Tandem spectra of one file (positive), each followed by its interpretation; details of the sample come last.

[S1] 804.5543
184.072 0.179 <C5H15NO4P+>; 219.173 0.117 <C15H23O+>; 220.176 0.092; 221.180 0.041; 621.482 0.008; 745.481 0.006; 786.596 0.025; 787.536 0.033; 801.959 0.006; 804.553 1.000 <C46H79NO8P+ (precursor)>
Likely the lipid PC 38:7 (C46H78NO8P, [M+H]+). This ion alone may not settle the call. Eluted at 5.6 min.

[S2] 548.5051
107.049 0.150 <C7H7O+>; 149.059 0.507 <C9H9O2+>; 163.111 0.146 <C11H15O+>; 167.069 0.265 <C9H11O3+>; 219.172 0.059; 419.349 0.952 <C27H47O3+>; 475.411 1.000 <C31H55O3+>; 531.454 0.060; 531.479 0.112; 548.503 0.843 <C35H66NO3+ (precursor)>
Likely Irganox 1076, CCCCCCCCCCCCCCCCCCOC(=O)CCc1cc(C(C)(C)C)c(O)c(C(C)(C)C)c1 or a close isomer (C35H62O3, [M+NH4]+). Class: Fatty Acyls. Eluted at 8.2 min.
Possible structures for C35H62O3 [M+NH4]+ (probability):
  0.77 Irganox 1076, CCCCCCCCCCCCCCCCCCOC(=O)CCc1cc(C(C)(C)C)c(O)c(C(C)(C)C)c1
  0.03 octadecyl 3-(2,3-ditert-butyl-4-hydroxyphenyl)propanoate, CCCCCCCCCCCCCCCCCCOC(=O)CCc1ccc(O)c(C(C)(C)C)c1C(C)(C)C
  0.20 other

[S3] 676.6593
60.047 0.016; 262.252 0.021 <C18H32N+>; 263.236 0.035 <C18H31O+>; 264.266 0.014 <C18H34N+>; 280.262 0.130 <C18H34NO+>; 298.273 0.047 <C18H36NO2+>; 396.419 0.023 <C26H54NO+>; 438.426 0.028; 658.648 0.115 <C44H84NO2+>; 676.658 1.000 <C44H86NO3+ (precursor)>
C44H86NO3+; most likely C44H85NO3 as [M+H]+. No structure assigned. Eluted at 8.7 min.

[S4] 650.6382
252.266 0.033; 264.267 0.453 <C18H34N+>; 282.277 0.075 <C18H36NO+>; 442.291 0.036; 443.296 0.053; 444.299 0.043; 602.618 0.033; 614.620 0.118 <C42H80NO+>; 632.632 1.000 <C42H82NO2+>; 650.641 0.298 <C42H84NO3+ (precursor)>
Tentatively the lipid Cer 42:1;O2 (C42H83NO3, [M+H]+). Eluted at 9.0 min.

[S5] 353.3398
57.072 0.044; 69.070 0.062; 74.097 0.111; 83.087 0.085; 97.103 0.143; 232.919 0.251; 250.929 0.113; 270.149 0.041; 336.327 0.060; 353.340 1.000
Low-mass fragments fit 74.097 C4H12N+, 69.070 C5H9+. Formula: undetermined. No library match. Eluted at 9.7 min.

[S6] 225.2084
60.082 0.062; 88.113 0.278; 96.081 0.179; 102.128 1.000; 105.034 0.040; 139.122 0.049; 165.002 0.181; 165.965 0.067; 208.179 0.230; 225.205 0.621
Low-mass fragments fit 102.128 C6H16N+, 96.081 C6H10N+, 88.113 C5H14N+. Formula: undetermined. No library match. Eluted at 12.2 min.

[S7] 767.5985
184.072 1.000; 185.076 0.253; 186.077 0.035; 562.527 0.051; 578.524 0.093 <C33H73NO4P+>; 583.504 0.034; 584.537 0.294; 708.519 0.656; 762.587 0.050
Tentative composition C42H85N2NaO6P+. A better scan would help confirm this. Eluted at 6.9 min.

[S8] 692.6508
262.252 0.030 <C18H32N+>; 263.235 0.042 <C18H31O+>; 280.262 0.166 <C18H34NO+>; 298.274 0.019 <C18H36NO2+>; 412.416 0.038 <C26H54NO2+>; 413.268 0.037; 414.267 0.045; 454.423 0.073 <C28H56NO3+>; 674.643 0.166 <C44H84NO3+>; 692.651 1.000 <C44H86NO4+ (precursor)>
Likely the lipid Cer 44:2;O3 (C44H85NO4, [M+H]+). Eluted at 8.4 min.

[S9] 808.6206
86.098 0.025; 125.000 0.061 <C2H6O4P+>; 184.073 1.000 <C5H15NO4P+>; 496.338 0.025; 805.978 0.091
Tentative composition C47H87NO7P+. Class: Glycerophospholipids. Eluted at 6.4 min.

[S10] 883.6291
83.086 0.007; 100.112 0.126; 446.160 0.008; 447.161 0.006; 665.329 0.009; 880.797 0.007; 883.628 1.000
Low-mass fragments fit 100.112 C6H14N+, 83.086 C6H11+. Formula: undetermined. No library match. Eluted at 5.7 min.

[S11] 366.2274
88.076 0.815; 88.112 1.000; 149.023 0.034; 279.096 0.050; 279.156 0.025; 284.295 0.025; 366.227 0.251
Candidate ion formulas, none certain: C20H32NO5+ (73% of fragment height). Under C20H32NO5+: fragments: 88.112 C5H14N+, 88.076 C4H10NO+. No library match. Eluted at 6.2 min.

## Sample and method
Sample origin: Ovis aries
Treatment: gestational BPA
Dose: medium
Material: plasma
Title: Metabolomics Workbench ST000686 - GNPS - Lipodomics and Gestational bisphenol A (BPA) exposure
